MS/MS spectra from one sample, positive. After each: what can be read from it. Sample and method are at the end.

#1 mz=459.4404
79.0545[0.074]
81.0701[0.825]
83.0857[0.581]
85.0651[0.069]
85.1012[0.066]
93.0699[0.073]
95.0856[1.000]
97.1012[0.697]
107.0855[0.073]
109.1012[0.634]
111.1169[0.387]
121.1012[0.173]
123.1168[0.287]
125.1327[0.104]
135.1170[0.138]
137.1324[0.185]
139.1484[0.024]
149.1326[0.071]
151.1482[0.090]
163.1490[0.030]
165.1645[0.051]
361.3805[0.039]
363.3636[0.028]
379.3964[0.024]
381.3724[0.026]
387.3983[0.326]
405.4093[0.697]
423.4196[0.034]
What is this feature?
[M+H]+ of C28H58O4; a weak lead is octacosane-1,3,25,27-tetrol, CC(O)CC(O)CCCCCCCCCCCCCCCCCCCCCC(O)CCO or something close to it. Likely class: Fatty Acyls. (p = 0.51). Retention 375 s.
Peak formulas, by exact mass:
405.4093 C28H53O+ (3 H2O lost)
387.3983 C28H51+ (H8O4 lost)
165.1645 C12H21+
151.1482 C11H19+
149.1326 C11H17+
137.1324 C10H17+
135.1170 C10H15+
125.1327 C9H17+
123.1168 C9H15+
121.1012 C9H13+
111.1169 C8H15+
109.1012 C8H13+
107.0855 C8H11+
97.1012 C7H13+
95.0856 C7H11+
93.0699 C7H9+
85.1012 C6H13+
85.0651 C5H9O+
83.0857 C6H11+
81.0701 C6H9+
79.0545 C6H7+
Ranked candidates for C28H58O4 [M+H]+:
octacosane-1,3,25,27-tetrol, CC(O)CC(O)CCCCCCCCCCCCCCCCCCCCCC(O)CCO (0.26)
OCCCC(O)CCCCCCCCCCCCCCCCCCCCCC(O)CCO (in silico) (0.03)
none of these (0.71)

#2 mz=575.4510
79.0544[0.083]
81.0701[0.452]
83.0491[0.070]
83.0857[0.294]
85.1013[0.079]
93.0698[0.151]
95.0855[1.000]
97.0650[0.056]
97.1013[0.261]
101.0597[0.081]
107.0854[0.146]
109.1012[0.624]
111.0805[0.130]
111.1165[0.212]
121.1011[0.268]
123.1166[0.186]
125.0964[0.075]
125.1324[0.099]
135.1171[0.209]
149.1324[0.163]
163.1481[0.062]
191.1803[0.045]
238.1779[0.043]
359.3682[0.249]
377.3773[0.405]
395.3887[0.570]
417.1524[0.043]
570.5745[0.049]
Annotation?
Neutral losses: C6H12O6 to 395.3887. Tentative formulas, best first: C32H63O8+, score 0.78. If right, neutral C32H62O8, [M+H]+. Under C32H63O8+: assigned ions: 395.3887 C26H51O2+, 377.3773 C26H49O+, 191.1803 C14H23+, 163.1481 C12H19+, 149.1324 C11H17+, 135.1171 C10H15+, 125.1324 C9H17+, 125.0964 C8H13O+, 123.1166 C9H15+, 121.1011 C9H13+, 111.1165 C8H15+, 111.0805 C7H11O+, 109.1012 C8H13+, 107.0854 C8H11+, 101.0597 C5H9O2+, 97.1013 C7H13+, 97.0650 C6H9O+, 95.0855 C7H11+, 93.0698 C7H9+, 85.1013 C6H13+, 83.0857 C6H11+, 83.0491 C5H7O+, 81.0701 C6H9+, 79.0544 C6H7+. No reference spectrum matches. Retention 380 s.

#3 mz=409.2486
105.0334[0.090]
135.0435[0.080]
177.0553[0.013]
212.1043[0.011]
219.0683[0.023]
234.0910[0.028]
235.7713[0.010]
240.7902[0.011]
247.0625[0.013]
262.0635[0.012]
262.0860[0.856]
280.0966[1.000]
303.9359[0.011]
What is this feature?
Ion C25H33N2O3+, likely [M+NH4]+ of C25H29NO3; structure open. (p = 0.89). Retention 421 s.
Peak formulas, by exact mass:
280.0966 C17H14NO3+
135.0435 C8H7O2+
105.0334 C7H5O+
Ranked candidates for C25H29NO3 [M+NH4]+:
Ethylhexyl methoxycrylene, CCCCC(CC)COC(=O)C(C#N)=C(c1ccccc1)c1ccc(OC)cc1 (0.49)
octyl 2-cyano-3-(4-methoxyphenyl)-3-phenylprop-2-enoate, CCCCCCCCOC(=O)C(C#N)=C(c1ccccc1)c1ccc(OC)cc1 (0.17)
CCCCCC(CC)OC(=O)C(C#N)=C(c1ccccc1)c1ccc(OC)cc1 (0.04)
none of these (0.30)

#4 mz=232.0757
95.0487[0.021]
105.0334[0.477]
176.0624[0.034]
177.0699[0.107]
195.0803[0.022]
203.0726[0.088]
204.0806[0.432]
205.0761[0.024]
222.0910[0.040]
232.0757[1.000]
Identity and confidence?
[M+H-H2O]+ of C16H11NO2, probably 2-Cyano-3,3-diphenylacrylic acid, N#CC(C(=O)O)=C(c1ccccc1)c1ccccc1. Likely class: Benzene and substituted derivatives. (p = 0.80). Retention 417 s.
Peak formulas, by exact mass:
232.0757 C16H10NO+ precursor
204.0806 C15H10N+ (CO lost)
203.0726 C15H9N+•
177.0699 C14H9+ (C2HNO lost)
105.0334 C7H5O+
Ranked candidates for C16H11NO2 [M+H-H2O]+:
2-Cyano-3,3-diphenylacrylic acid, N#CC(C(=O)O)=C(c1ccccc1)c1ccccc1 (0.80)
none of these (0.20)

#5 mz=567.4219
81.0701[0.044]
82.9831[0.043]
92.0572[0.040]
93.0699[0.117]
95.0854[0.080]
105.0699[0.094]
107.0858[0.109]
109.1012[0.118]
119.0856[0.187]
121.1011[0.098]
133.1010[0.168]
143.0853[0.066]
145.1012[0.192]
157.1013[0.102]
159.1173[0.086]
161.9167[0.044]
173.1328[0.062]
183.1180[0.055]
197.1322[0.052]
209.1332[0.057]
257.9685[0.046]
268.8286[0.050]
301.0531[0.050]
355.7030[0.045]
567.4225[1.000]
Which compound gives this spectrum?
Ion formula probably C40H55O2+. Likely class: Prenol lipids. (p = 0.76). Retention 417 s.
Peak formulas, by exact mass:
567.4225 C40H55O2+ precursor
209.1332 C16H17+
197.1322 C15H17+
173.1328 C13H17+
159.1173 C12H15+
157.1013 C12H13+
145.1012 C11H13+
143.0853 C11H11+
133.1010 C10H13+
121.1011 C9H13+
119.0856 C9H11+
109.1012 C8H13+
107.0858 C8H11+
105.0699 C8H9+
95.0854 C7H11+
93.0699 C7H9+
81.0701 C6H9+

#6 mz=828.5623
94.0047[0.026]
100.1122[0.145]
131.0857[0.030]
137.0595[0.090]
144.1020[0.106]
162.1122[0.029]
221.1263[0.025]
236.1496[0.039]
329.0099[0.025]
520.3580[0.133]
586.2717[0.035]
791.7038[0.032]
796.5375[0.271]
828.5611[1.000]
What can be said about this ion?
Neutral losses: CH4O to 796.5375. By mass alone: 144.1020 C7H14NO2+, 131.0857 C10H11+, 100.1122 C6H14N+. Formula: undetermined. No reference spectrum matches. Retention 429 s.

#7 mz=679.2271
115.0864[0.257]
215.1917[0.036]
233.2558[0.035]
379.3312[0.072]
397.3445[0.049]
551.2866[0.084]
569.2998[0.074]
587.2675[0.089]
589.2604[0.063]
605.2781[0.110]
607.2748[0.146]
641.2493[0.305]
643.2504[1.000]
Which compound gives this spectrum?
Neutral losses: HCl to 643.2504. By mass alone: 115.0864 C5H11N2O+. Formula: undetermined. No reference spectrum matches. Retention 425 s.

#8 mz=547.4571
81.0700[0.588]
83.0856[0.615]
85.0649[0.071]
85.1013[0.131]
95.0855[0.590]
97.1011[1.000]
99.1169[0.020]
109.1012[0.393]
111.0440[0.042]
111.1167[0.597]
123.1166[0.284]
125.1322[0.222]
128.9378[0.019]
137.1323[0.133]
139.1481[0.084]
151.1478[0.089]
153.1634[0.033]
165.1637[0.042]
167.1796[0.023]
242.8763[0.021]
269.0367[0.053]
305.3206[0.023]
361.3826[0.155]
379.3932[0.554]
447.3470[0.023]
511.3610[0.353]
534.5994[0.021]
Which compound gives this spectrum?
Ion formula probably C31H63O7+. (p = 0.64). Retention 403 s.
Peak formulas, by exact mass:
379.3932 C26H51O+
165.1637 C12H21+
151.1478 C11H19+
139.1481 C10H19+
137.1323 C10H17+
125.1322 C9H17+
123.1166 C9H15+
111.1167 C8H15+
111.0440 C6H7O2+
109.1012 C8H13+
97.1011 C7H13+
95.0855 C7H11+
85.1013 C6H13+
85.0649 C5H9O+
83.0856 C6H11+
81.0700 C6H9+

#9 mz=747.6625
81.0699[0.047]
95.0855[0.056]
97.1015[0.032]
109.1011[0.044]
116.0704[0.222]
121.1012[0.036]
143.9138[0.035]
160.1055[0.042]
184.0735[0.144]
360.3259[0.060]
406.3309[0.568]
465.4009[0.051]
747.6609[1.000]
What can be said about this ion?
By mass alone: 121.1012 C9H13+, 116.0704 C5H10NO2+, 109.1011 C8H13+, 97.1015 C7H13+, 95.0855 C7H11+, 81.0699 C6H9+. Tentative formulas, best first: C46H87N2O5+, score 0.31. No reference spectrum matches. Retention 403 s.

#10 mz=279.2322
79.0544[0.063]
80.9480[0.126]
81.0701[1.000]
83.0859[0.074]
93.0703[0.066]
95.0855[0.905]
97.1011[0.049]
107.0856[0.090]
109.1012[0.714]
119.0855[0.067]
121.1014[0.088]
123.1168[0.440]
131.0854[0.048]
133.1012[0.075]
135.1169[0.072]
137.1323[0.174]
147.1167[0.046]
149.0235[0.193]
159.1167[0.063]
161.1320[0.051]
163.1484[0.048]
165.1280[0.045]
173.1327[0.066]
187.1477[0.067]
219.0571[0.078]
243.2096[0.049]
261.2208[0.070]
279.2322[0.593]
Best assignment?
Probably FA 18:3, C18H30O2, as [M+H]+. (p = 0.82). Retention 382 s.
Peak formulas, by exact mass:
279.2322 C18H31O2+ precursor
261.2208 C18H29O+ (H2O lost)
243.2096 C18H27+ (2 H2O lost)
165.1280 C11H17O+
163.1484 C12H19+
161.1320 C12H17+
147.1167 C11H15+
137.1323 C10H17+
135.1169 C10H15+
133.1012 C10H13+
131.0854 C10H11+
123.1168 C9H15+
121.1014 C9H13+
119.0855 C9H11+
109.1012 C8H13+
107.0856 C8H11+
97.1011 C7H13+
95.0855 C7H11+
93.0703 C7H9+
83.0859 C6H11+
81.0701 C6H9+
79.0544 C6H7+

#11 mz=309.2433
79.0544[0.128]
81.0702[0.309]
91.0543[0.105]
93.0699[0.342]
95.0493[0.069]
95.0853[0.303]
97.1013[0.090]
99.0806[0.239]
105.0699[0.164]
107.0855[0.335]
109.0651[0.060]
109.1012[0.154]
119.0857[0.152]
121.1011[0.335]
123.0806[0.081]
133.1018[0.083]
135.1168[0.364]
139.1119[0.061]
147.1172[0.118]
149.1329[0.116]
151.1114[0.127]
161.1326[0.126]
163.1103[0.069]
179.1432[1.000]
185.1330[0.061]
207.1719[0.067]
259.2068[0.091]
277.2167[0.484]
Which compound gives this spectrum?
Probably FA 18:3;O methyl ester, C19H32O3, as [M+H]+. (p = 0.72). Retention 382 s.
Peak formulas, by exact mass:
277.2167 C18H29O2+ (CH4O lost)
259.2068 C18H27O+ (CH6O2 lost)
179.1432 C12H19O+
161.1326 C12H17+
151.1114 C10H15O+
149.1329 C11H17+
147.1172 C11H15+
139.1119 C9H15O+
135.1168 C10H15+
133.1018 C10H13+
123.0806 C8H11O+
121.1011 C9H13+
119.0857 C9H11+
109.1012 C8H13+
109.0651 C7H9O+
107.0855 C8H11+
105.0699 C8H9+
99.0806 C6H11O+
97.1013 C7H13+
95.0853 C7H11+
95.0493 C6H7O+
93.0699 C7H9+
91.0543 C7H7+
81.0702 C6H9+
79.0544 C6H7+

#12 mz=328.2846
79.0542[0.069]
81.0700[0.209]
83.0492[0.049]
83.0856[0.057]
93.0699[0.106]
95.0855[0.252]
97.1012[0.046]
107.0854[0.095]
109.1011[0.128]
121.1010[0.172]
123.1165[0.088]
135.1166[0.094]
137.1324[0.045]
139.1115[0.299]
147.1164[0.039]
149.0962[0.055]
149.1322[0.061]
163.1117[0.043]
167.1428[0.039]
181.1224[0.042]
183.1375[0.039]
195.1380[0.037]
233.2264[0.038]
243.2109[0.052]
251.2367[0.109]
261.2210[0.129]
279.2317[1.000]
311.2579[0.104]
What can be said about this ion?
Ion C19H38NO3+, likely [M+NH4]+ of C19H34O3; structure open. (p = 0.89). Retention 413 s.
Peak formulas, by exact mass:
311.2579 C19H35O3+ (NH3 lost)
279.2317 C18H31O2+ (CH7NO lost)
261.2210 C18H29O+ (CH9NO2 lost)
251.2367 C17H31O+ (C2H7NO2 lost)
243.2109 C18H27+ (CH11NO3 lost)
163.1117 C11H15O+
149.1322 C11H17+
149.0962 C10H13O+
139.1115 C9H15O+
137.1324 C10H17+
135.1166 C10H15+
123.1165 C9H15+
121.1010 C9H13+
109.1011 C8H13+
107.0854 C8H11+
97.1012 C7H13+
95.0855 C7H11+
93.0699 C7H9+
83.0856 C6H11+
83.0492 C5H7O+
81.0700 C6H9+
79.0542 C6H7+

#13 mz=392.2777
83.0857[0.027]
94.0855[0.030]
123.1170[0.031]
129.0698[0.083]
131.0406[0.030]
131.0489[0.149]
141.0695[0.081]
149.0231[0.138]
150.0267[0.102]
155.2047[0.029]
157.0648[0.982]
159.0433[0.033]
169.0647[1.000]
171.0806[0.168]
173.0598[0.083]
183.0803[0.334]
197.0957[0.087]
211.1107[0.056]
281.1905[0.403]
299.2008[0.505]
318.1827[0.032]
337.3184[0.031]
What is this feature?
Ion formula probably C23H38NO4+. (p = 0.63). Retention 379 s.
Peak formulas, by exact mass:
299.2008 C20H27O2+ (C3H11NO2 lost)
281.1905 C20H25O+
211.1107 C15H15O+
197.0957 C14H13O+
183.0803 C13H11O+
173.0598 C11H9O2+
171.0806 C12H11O+
169.0647 C12H9O+
157.0648 C11H9O+
149.0231 C8H5O3+
141.0695 C11H9+
131.0489 C9H7O+
129.0698 C10H9+

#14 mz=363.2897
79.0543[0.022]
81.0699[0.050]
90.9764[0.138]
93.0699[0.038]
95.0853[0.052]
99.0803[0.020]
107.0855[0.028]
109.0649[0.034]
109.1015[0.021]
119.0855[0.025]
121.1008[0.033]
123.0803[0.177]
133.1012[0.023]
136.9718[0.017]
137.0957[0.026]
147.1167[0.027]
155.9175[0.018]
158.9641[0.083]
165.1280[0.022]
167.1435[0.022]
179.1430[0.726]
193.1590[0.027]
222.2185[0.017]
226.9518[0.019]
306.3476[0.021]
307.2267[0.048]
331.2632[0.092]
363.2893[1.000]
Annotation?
[M+H]+ of C23H38O3; a weak lead is methyl 11-(3,4-dimethyl-5-pentylfuran-2-yl)undec-10-enoate, CCCCCc1oc(C=CCCCCCCCCC(=O)OC)c(C)c1C or something close to it. Likely class: Fatty Acyls. (p = 0.55). Retention 429 s.
Peak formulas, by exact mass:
363.2893 C23H39O3+ precursor
331.2632 C22H35O2+ (CH4O lost)
307.2267 C19H31O3+ (C4H8 lost)
179.1430 C12H19O+
123.0803 C8H11O+
121.1008 C9H13+
109.0649 C7H9O+
95.0853 C7H11+
93.0699 C7H9+
81.0699 C6H9+
Ranked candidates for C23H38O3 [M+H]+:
methyl 11-(3,4-dimethyl-5-pentylfuran-2-yl)undec-10-enoate, CCCCCc1oc(C=CCCCCCCCCC(=O)OC)c(C)c1C (0.55)
none of these (0.45)

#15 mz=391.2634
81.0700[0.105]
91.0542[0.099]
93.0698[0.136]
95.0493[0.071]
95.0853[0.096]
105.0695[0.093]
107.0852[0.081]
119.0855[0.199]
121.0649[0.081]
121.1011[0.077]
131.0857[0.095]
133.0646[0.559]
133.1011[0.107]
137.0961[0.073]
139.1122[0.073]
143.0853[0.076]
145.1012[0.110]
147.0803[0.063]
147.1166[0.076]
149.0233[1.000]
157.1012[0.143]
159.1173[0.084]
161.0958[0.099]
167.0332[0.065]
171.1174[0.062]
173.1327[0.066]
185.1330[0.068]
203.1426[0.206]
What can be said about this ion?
Ion formula probably C27H35O2+. (p = 0.61). Retention 409 s.
Peak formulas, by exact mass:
203.1426 C14H19O+
185.1330 C14H17+
173.1327 C13H17+
171.1174 C13H15+
161.0958 C11H13O+
159.1173 C12H15+
157.1012 C12H13+
147.1166 C11H15+
147.0803 C10H11O+
145.1012 C11H13+
143.0853 C11H11+
139.1122 C9H15O+
137.0961 C9H13O+
133.1011 C10H13+
133.0646 C9H9O+
131.0857 C10H11+
121.1011 C9H13+
121.0649 C8H9O+
119.0855 C9H11+
107.0852 C8H11+
105.0695 C8H9+
95.0853 C7H11+
95.0493 C6H7O+
93.0698 C7H9+
91.0542 C7H7+
81.0700 C6H9+
Ranked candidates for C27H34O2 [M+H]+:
CC(C=CC=O)=CC=CC=C(C)C=CC=C(C)C=CC1=C(C)C(=O)CCC1(C)C (in silico) (0.21)
none of these (0.79)

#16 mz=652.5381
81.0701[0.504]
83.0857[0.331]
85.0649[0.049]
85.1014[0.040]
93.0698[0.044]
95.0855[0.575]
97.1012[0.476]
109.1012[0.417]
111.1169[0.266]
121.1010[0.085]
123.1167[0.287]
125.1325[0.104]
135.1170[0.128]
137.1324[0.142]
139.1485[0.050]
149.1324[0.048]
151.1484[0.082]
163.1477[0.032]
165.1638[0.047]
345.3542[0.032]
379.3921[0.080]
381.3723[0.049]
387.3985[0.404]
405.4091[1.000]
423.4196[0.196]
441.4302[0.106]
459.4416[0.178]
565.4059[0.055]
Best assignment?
Ion formula probably C44H71NNaO+. (p = 0.69). Retention 374 s.
Peak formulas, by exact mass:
405.4091 C28H53O+
387.3985 C28H51+
379.3921 C26H51O+
165.1638 C12H21+
151.1484 C11H19+
149.1324 C11H17+
139.1485 C10H19+
137.1324 C10H17+
135.1170 C10H15+
125.1325 C9H17+
123.1167 C9H15+
121.1010 C9H13+
111.1169 C8H15+
109.1012 C8H13+
97.1012 C7H13+
95.0855 C7H11+
93.0698 C7H9+
85.0649 C5H9O+
83.0857 C6H11+
81.0701 C6H9+

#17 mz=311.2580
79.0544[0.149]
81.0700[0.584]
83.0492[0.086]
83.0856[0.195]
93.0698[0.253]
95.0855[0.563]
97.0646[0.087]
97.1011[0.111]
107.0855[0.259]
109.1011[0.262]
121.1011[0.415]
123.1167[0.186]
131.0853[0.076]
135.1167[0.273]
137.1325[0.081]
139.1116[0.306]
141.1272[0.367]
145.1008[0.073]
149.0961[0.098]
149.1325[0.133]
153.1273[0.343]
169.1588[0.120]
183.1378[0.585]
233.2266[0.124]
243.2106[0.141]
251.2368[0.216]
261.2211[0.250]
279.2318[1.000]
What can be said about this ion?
Probably FA 18:2;O methyl ester, C19H34O3, as [M+H]+. (p = 0.81). Retention 416 s.
Peak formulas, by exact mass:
279.2318 C18H31O2+ (CH4O lost)
261.2211 C18H29O+ (CH6O2 lost)
251.2368 C17H31O+ (C2H4O2 lost)
243.2106 C18H27+ (CH8O3 lost)
233.2266 C17H29+ (C2H6O3 lost)
183.1378 C11H19O2+
169.1588 C11H21O+
153.1273 C10H17O+
149.1325 C11H17+
149.0961 C10H13O+
145.1008 C11H13+
141.1272 C9H17O+
139.1116 C9H15O+
137.1325 C10H17+
135.1167 C10H15+
131.0853 C10H11+
123.1167 C9H15+
121.1011 C9H13+
109.1011 C8H13+
107.0855 C8H11+
97.1011 C7H13+
97.0646 C6H9O+
95.0855 C7H11+
93.0698 C7H9+
83.0856 C6H11+
83.0492 C5H7O+
81.0700 C6H9+
79.0544 C6H7+

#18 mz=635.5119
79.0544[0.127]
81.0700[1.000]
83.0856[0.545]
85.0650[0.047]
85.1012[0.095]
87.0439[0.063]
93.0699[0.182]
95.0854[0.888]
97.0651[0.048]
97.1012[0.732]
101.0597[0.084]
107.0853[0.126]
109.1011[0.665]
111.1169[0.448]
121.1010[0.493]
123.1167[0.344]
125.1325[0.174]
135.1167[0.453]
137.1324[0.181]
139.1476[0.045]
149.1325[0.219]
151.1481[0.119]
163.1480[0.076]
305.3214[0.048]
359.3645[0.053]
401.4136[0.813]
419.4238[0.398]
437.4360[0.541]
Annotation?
By mass alone: 163.1480 C12H19+, 151.1481 C11H19+, 149.1325 C11H17+, 137.1324 C10H17+, 135.1167 C10H15+, 125.1325 C9H17+, 123.1167 C9H15+, 121.1010 C9H13+, 111.1169 C8H15+, 109.1011 C8H13+, 107.0853 C8H11+, 101.0597 C5H9O2+, 97.1012 C7H13+, 95.0854 C7H11+, 93.0699 C7H9+, 87.0439 C4H7O2+, 85.1012 C6H13+, 83.0856 C6H11+, 81.0700 C6H9+, 79.0544 C6H7+. Tentative formulas, best first: C34H72N2O6P+, score 0.12. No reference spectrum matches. Retention 410 s.

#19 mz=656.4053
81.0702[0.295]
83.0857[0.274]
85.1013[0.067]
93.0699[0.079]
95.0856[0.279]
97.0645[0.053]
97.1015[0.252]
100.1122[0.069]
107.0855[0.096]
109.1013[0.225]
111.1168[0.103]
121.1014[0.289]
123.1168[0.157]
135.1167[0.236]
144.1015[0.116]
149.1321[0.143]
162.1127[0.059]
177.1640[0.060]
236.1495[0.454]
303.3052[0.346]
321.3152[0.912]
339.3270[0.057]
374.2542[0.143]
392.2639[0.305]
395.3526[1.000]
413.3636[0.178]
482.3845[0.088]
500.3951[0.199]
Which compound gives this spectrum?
By mass alone: 162.1127 C7H16NO3+, 149.1321 C11H17+, 135.1167 C10H15+, 123.1168 C9H15+, 121.1014 C9H13+, 111.1168 C8H15+, 109.1013 C8H13+, 107.0855 C8H11+, 100.1122 C6H14N+, 97.1015 C7H13+, 95.0856 C7H11+, 93.0699 C7H9+, 85.1013 C6H13+, 83.0857 C6H11+, 81.0702 C6H9+. Formula: undetermined. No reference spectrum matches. Retention 386 s.

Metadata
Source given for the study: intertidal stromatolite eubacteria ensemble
Instrument: Q Exactive
Preparation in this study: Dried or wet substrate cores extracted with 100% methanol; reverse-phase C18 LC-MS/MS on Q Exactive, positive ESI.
Material: stromatolite substrate core
Core depth: top
Extract: methanol (100%)
Method: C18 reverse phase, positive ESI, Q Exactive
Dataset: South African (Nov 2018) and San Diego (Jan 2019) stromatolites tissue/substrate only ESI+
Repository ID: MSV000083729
